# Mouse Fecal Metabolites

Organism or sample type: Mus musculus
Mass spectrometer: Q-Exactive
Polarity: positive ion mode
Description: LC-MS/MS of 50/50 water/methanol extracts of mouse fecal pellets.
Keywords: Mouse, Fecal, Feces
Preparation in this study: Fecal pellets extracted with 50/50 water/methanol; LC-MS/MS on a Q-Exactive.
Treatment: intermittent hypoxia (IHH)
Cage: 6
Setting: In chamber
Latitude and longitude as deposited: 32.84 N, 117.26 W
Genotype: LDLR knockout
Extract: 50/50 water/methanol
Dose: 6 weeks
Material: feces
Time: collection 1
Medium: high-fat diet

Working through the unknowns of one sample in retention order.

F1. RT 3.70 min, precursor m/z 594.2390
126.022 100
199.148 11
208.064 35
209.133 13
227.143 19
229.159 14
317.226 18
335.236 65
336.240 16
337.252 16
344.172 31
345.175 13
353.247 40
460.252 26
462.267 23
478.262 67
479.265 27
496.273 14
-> Main product ions: 353.247 C24H33O2+, 335.236 C24H31O+, 317.226 C24H29+, 227.143 C16H19O+, 208.064 C7H14NO4S+, 126.022 C2H8NO3S+. Likely formula C26H43NO10S2 ([M+H]+, ion C26H44NO10S2+). Likely class: Steroids and steroid derivatives.
Possible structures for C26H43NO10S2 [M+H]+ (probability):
- CC(CCC(=O)NCCS(=O)(=O)O)C1CCC2C3C(OS(=O)(=O)O)CC4CC(=O)CCC4(C)C3CC(O)C12C (in silico): 0.08
- CC(CCC(=O)NCCS(=O)(=O)O)C1CCC2C3C(O)C=C4CC(OS(=O)(=O)O)CCC4(C)C3CC(O)C12C: 0.07
- CC(CCC(=O)NCCS(=O)(=O)O)C1CCC2C3C(O)CC4CC(=O)CCC4(C)C3CC(OS(=O)(=O)O)C12C (in silico): 0.06
- other: 0.79

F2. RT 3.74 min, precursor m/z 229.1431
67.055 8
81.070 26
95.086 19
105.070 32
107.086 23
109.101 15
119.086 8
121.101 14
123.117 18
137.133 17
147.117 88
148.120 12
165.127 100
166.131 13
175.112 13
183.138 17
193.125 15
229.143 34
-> A weak lead: FA 12:2;O2, C12H20O4, [M+H]+.

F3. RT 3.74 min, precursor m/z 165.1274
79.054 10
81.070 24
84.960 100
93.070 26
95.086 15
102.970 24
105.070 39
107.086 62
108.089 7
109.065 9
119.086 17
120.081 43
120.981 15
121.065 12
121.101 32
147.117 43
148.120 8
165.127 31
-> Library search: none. Formula: undetermined. Precursor loses H2O to 147.117, C2H6O to 119.086. Fragments with one fitting formula: 147.117 C11H15+, 120.081 C8H10N+, 119.086 C9H11+, 107.086 C8H11+, 105.070 C8H9+, 95.086 C7H11+, 93.070 C7H9+, 81.070 C6H9+.

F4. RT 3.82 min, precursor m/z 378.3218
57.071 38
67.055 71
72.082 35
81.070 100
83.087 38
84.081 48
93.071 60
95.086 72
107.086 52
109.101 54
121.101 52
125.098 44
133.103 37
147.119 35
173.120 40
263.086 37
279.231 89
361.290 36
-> Best ion formula, uncertain: C20H44NO5+. This scan alone may not settle the call.

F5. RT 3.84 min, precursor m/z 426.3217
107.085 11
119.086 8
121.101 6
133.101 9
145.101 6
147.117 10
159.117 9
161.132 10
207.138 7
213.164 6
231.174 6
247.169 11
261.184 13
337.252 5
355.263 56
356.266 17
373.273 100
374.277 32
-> Likely cholic acid, CC(CCC(=O)O)C1CCC2C3C(O)CC4CC(O)CCC4(C)C3CC(O)C12C or a close isomer (C24H40O5, [M+NH4]+). Likely class: Steroids and steroid derivatives.
Possible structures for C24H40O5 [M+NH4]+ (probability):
- cholic acid, CC(CCC(=O)O)C1CCC2C3C(O)CC4CC(O)CCC4(C)C3CC(O)C12C: 0.28
- Muricholic acid, CC(CCC(=O)O)C1CCC2C3C(O)C(O)C4CC(O)CCC4(C)C3CCC12C: 0.16
- 1,3,12-Trihydroxycholan-24-oic acid, CC(CCC(=O)O)C1CCC2C3CCC4CC(O)CC(O)C4(C)C3CC(O)C12C: 0.05
- avicholic acid, CC(CCC(=O)O)C1C(O)CC2C3C(O)CC4CC(O)CCC4(C)C3CCC21C: 0.04
- 6a,12a-Dihydroxylithocholic acid, CC(CCC(=O)O)C1CCC2C3CC(O)C4CC(O)CCC4(C)C3CC(O)C12C: 0.04
- other: 0.43

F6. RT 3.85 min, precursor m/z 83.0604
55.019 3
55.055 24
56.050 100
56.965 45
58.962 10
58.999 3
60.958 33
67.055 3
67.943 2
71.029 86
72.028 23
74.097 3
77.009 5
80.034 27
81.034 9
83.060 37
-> The ion is C4H7N2+. This scan alone may not settle the call. Much of the strong signal is not assigned to this ion.

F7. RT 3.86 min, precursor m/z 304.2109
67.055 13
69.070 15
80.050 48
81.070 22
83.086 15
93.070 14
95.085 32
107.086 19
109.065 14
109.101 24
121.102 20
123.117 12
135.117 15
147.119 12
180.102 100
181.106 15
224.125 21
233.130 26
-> Best ion formula, uncertain: C15H30NO5+. Another ion of the same compound would help confirm this.

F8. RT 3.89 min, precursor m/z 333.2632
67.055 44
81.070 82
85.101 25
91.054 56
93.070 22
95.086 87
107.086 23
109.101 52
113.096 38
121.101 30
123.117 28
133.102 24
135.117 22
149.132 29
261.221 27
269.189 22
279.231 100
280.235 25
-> Likely formula C18H36O5 ([M+H]+, ion C18H37O5+). Likely class: Fatty Acyls. This scan alone may not settle the call.
